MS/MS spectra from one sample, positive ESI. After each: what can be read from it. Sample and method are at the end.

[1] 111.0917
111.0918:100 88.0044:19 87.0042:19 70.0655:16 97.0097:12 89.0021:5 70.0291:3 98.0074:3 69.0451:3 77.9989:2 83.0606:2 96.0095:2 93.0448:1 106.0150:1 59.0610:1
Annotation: The ion is C6H11N2+. A better scan would help confirm this. tR 354 s.

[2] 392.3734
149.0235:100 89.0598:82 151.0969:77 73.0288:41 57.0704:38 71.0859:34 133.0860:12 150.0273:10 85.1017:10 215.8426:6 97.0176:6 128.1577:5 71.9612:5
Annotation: Likely formula C22H46O4 ([M+NH4]+, ion C22H50NO4+). tR 354 s.
Annotated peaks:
  57.0704: C4H9+
  71.0859: C5H11+
  73.0288: C3H5O2+
  85.1017: C6H13+
  151.0969: C6H15O4+
Ranked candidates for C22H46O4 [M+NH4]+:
  2-[2-(2-hexadecoxyethoxy)ethoxy]ethanol, CCCCCCCCCCCCCCCCOCCOCCOCCO (0.32)
  2-[2-[2-(2-hexyldecoxy)ethoxy]ethoxy]ethanol, CCCCCCCCC(CCCCCC)COCCOCCOCCO (0.04)
  CC(C)CCCCCCCCCCCCCOCCOCCOCCO (in silico) (0.03)
  other (0.61)

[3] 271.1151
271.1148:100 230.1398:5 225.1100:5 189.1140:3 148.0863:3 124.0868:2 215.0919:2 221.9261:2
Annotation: Likely inorganic or metal-containing ion. A better scan would help confirm this. tR 355 s.

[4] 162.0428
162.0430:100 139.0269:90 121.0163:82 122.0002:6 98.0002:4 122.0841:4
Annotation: Probably not a sample metabolite as such: calcium adduct ion, CaC2H10N4O2+. tR 357 s.

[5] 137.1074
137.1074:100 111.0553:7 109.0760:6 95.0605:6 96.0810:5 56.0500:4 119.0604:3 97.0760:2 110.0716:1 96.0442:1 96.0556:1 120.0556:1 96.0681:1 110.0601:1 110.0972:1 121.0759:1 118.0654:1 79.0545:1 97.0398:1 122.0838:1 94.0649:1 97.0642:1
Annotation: The ion is C8H13N2+. tR 358 s.
Annotated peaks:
  56.0500: C3H6N+ (loss of C5H7N)
  79.0545: C6H7+ (loss of C2H6N2)
  94.0649: C6H8N+ (loss of C2H5N)
  95.0605: C5H7N2+ (loss of C3H6)
  96.0810: C6H10N+ (loss of C2H3N)
  97.0760: C5H9N2+ (loss of C3H4)
  109.0760: C6H9N2+ (loss of C2H4)
  110.0972: C7H12N+ (loss of HCN)
  121.0759: C7H9N2+ (loss of CH4)
  122.0838: C7H10N2+•
  137.1074: C8H13N2+ precursor

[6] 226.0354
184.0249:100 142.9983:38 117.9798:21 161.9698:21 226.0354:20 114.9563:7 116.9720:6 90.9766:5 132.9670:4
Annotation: Likely inorganic or metal-containing ion. A better scan would help confirm this. tR 358 s.

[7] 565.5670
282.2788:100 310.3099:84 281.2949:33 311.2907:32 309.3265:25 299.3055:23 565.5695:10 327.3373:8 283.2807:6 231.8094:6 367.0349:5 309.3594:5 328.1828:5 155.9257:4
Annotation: [M+H]+ of C36H72N2O2; probably N-[2-(hexadecanoylamino)ethyl]octadecanamide, CCCCCCCCCCCCCCCCCC(=O)NCCNC(=O)CCCCCCCCCCCCCCC or a near isomer. tR 359 s.
Annotated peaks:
  281.2949: C18H37N2+
  282.2788: C18H36NO+
  299.3055: C18H39N2O+
  309.3265: C20H41N2+
  310.3099: C20H40NO+
  327.3373: C20H43N2O+
  565.5695: C36H73N2O2+ precursor
Ranked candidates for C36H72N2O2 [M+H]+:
  N-[2-(hexadecanoylamino)ethyl]octadecanamide, CCCCCCCCCCCCCCCCCC(=O)NCCNC(=O)CCCCCCCCCCCCCCC (0.72)
  other (0.28)

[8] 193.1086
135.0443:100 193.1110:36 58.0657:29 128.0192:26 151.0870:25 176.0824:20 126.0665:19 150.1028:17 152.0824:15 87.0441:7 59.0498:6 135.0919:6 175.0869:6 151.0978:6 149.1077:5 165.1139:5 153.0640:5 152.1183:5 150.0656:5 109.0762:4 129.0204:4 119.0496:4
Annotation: Ion formula probably C9H13N4O+. Another ion of the same compound would help confirm this. tR 360 s.

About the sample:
Source given for the study: environmental samples
MS platform: Q Exactive
Preparation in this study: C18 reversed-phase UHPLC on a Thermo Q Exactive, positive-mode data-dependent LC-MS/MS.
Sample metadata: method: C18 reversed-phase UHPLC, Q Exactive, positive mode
Project: EMP 500 Metabolomics
